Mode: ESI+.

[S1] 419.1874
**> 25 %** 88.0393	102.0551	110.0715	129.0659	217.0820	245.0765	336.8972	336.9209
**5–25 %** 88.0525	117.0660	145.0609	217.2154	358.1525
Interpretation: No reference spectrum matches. No confident formula. Low-mass fragments fit 145.0609 C5H9N2O3+, 129.0659 C5H9N2O2+, 117.0660 C4H9N2O2+, 110.0715 C5H8N3+, 102.0551 C4H8NO2+, 88.0393 C3H6NO2+. Commonly read as 110.0715 (histidine immonium), though other structures fit.

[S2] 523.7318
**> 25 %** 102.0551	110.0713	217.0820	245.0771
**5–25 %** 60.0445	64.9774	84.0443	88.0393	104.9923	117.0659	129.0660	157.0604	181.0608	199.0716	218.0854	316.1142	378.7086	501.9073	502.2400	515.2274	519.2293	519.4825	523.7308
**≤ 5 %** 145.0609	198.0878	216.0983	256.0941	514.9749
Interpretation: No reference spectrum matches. No confident formula. Low-mass fragments fit 157.0604 C6H9N2O3+, 129.0660 C5H9N2O2+, 117.0659 C4H9N2O2+, 110.0713 C5H8N3+, 102.0551 C4H8NO2+, 88.0393 C3H6NO2+, 84.0443 C4H6NO+, 60.0445 C2H6NO+. Commonly read as 110.0713 (histidine immonium), 84.0443 (glutamate or glutamine fragment), though other structures fit.

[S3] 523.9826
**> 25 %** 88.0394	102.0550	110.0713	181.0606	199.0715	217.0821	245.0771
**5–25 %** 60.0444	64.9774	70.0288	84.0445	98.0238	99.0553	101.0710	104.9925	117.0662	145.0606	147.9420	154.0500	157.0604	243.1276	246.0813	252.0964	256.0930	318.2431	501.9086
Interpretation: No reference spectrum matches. No confident formula. Low-mass fragments fit 157.0604 C6H9N2O3+, 154.0500 C7H8NO3+, 145.0606 C5H9N2O3+, 117.0662 C4H9N2O2+, 110.0713 C5H8N3+, 102.0550 C4H8NO2+, 101.0710 C4H9N2O+, 99.0553 C4H7N2O+, 98.0238 C4H4NO2+, 88.0394 C3H6NO2+, 84.0445 C4H6NO+, 70.0288 C3H4NO+, 60.0444 C2H6NO+. Commonly read as 110.0713 (histidine immonium), 84.0445 (glutamate or glutamine fragment), though other structures fit.

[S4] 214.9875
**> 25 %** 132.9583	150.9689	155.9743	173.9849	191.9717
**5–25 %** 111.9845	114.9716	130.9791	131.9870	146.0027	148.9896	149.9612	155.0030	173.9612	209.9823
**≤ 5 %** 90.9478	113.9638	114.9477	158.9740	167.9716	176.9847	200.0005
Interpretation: Likely inorganic or metal-containing ion.

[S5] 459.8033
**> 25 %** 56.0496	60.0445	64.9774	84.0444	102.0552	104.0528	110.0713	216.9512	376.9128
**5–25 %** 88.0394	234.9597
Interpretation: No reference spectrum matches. No confident formula. Low-mass fragments fit 110.0713 C5H8N3+, 102.0552 C4H8NO2+, 88.0394 C3H6NO2+, 84.0444 C4H6NO+, 60.0445 C2H6NO+, 56.0496 C3H6N+. Commonly read as 110.0713 (histidine immonium), 84.0444 (glutamate or glutamine fragment), though other structures fit.

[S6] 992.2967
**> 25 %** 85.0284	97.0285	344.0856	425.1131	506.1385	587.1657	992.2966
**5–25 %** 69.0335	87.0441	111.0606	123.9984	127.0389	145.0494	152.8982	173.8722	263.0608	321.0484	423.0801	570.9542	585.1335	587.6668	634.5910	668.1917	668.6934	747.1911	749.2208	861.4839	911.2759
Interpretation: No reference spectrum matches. No confident formula. Mass differences fit C12H20O10 to 668.1917. Low-mass fragments fit 145.0494 C6H9O4+, 127.0389 C6H7O3+, 97.0285 C5H5O2+, 87.0441 C4H7O2+, 85.0284 C4H5O2+, 69.0335 C4H5O+.

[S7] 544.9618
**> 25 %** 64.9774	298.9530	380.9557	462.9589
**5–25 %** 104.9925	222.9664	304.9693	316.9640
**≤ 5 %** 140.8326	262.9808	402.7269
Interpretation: Likely inorganic or metal-containing ion.

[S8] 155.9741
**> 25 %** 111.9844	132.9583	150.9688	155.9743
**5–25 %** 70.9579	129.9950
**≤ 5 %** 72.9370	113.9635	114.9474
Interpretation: Likely inorganic or metal-containing ion.
